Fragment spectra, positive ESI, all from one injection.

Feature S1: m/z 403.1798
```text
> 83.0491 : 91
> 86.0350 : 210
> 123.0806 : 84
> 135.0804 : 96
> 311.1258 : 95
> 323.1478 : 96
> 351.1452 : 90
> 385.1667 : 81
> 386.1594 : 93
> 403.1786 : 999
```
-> Low-mass fragments fit 123.0806 C8H11O+, 83.0491 C5H7O+. No confident formula. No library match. Retention time: 5.2 min.

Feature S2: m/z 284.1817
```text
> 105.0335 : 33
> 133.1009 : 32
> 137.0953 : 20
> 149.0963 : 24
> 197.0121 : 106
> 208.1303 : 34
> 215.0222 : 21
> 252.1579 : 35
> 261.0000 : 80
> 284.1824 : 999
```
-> No confident formula. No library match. Retention time: 5.3 min.

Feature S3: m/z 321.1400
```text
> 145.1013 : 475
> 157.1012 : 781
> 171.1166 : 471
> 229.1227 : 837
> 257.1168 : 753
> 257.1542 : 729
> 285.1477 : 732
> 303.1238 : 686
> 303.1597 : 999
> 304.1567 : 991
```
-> Low-mass fragments fit 157.1012 C12H13+. No confident formula. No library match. Retention time: 5.3 min.

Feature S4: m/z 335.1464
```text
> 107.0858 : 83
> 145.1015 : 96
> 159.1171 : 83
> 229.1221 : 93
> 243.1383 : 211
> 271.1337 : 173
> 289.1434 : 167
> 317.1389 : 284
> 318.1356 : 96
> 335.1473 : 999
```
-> Likely formula C18H22O6 ([M+H]+, ion C18H23O6+). Confidence 0.81. Retention time: 5.6 min.
Assigned peaks: 107.0858 C8H11+ | 145.1015 C11H13+ | 159.1171 C12H15+ | 229.1221 C15H17O2+ | 243.1383 C16H19O2+ (loss of C2H4O4) | 271.1337 C17H19O3+ (loss of CH2O2 + H2O) | 289.1434 C17H21O4+ (loss of CH2O2) | 317.1389 C18H21O5+ (loss of H2O) | 335.1473 precursor

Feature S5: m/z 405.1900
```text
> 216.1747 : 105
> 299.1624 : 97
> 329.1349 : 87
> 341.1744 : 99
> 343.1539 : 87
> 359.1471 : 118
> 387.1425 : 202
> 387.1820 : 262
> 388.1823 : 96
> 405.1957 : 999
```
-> Precursor loses CH2O2 + H2O to 341.1744. No confident formula. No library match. Retention time: 5.7 min.

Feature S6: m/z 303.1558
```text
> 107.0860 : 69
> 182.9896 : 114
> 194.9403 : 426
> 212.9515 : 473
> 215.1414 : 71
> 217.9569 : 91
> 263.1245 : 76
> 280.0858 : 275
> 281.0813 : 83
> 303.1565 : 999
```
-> Tentative composition C16H24NaO4+. Retention time: 6.6 min.

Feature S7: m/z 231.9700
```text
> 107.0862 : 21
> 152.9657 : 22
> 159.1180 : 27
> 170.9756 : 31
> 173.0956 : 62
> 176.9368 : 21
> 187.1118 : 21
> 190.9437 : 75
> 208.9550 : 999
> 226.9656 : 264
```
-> Likely inorganic or metal-containing ion. Confidence 0.80. Retention time: 7.5 min.

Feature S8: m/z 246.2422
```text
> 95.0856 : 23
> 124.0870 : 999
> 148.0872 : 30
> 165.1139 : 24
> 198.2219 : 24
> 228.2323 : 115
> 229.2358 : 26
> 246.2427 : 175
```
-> Ion formula C14H32NO2+; adduct and structure open. Retention time: 8.2 min.

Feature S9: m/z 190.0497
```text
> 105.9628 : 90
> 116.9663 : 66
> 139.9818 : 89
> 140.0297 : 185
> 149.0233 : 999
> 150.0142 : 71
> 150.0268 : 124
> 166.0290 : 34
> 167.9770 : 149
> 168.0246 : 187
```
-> Tentative composition C10H8NO3+. This spectrum alone may not be enough to confirm it. Confidence 0.83. Retention time: 9.0 min.
Assigned peaks: 149.0233 C8H5O3+ (loss of C2H3N)

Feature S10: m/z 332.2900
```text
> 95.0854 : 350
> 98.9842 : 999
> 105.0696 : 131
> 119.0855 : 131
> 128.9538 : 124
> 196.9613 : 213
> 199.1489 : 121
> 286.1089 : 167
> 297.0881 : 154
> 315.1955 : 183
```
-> Low-mass fragments fit 119.0855 C9H11+, 105.0696 C8H9+, 95.0854 C7H11+. No confident formula. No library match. Retention time: 9.4 min.

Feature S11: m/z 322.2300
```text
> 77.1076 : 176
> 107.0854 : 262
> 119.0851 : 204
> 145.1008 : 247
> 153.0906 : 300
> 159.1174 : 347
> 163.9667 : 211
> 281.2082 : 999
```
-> Low-mass fragments fit 159.1174 C12H15+, 145.1008 C11H13+, 119.0851 C9H11+, 107.0854 C8H11+. No confident formula. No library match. Retention time: 9.5 min.

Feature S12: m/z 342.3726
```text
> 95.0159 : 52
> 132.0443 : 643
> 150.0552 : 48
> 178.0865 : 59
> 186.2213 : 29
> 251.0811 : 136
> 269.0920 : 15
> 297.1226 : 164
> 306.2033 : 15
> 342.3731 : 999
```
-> Tentative composition C22H48NO+. This spectrum alone may not be enough to confirm it. Retention time: 9.5 min.

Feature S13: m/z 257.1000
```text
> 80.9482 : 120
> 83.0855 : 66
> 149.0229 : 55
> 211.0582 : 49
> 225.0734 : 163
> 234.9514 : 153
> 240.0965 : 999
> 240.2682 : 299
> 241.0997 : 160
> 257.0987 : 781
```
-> Precursor loses CH4O to 225.0734. Low-mass fragments fit 83.0855 C6H11+. Candidate ion formulas, none certain: C16H17OS+ (score 0.09, explains 43%). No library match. Retention time: 9.7 min.

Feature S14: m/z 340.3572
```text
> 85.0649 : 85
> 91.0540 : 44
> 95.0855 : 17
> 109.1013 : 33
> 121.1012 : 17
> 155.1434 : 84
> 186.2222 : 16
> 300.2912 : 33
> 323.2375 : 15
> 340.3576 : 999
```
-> Tentative composition C22H46NO+. Confidence 0.81. Retention time: 9.8 min.
Assigned peaks: 85.0649 C5H9O+ | 95.0855 C7H11+ | 109.1013 C8H13+ | 121.1012 C9H13+ | 155.1434 C10H19O+ | 186.2222 C12H28N+ | 340.3576 precursor
Ranked candidates for C22H45NO [M+H]+: N-(4-pentoxypent-4-enyl)-N-propylnonan-1-amine, C=C(CCCN(CCC)CCCCCCCCC)OCCCCC 0.12 | Docosanamide, CCCCCCCCCCCCCCCCCCCCCC(N)=O 0.06 | other 0.82

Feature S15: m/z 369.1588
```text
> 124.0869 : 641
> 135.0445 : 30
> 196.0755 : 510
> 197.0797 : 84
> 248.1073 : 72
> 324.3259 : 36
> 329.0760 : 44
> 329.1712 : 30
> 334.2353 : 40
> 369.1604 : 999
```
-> Low-mass fragments fit 124.0869 C6H10N3+. Candidate ion formulas, none certain: C16H25N4O4S+ (score 0.08, explains 58%). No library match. Retention time: 9.9 min.

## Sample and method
Source given for the study: environmental samples
Acquired on: Q Exactive
Preparation in this study: Seawater extracted on PPL solid-phase cartridges, eluted with methanol; LC-MS/MS in positive mode on a Q Exactive.
Method: positive mode
Extract: PPL solid-phase extraction
Material: seawater dissolved organic matter
Title: Marine DOM Hawaii K-Bay Survey
Tags: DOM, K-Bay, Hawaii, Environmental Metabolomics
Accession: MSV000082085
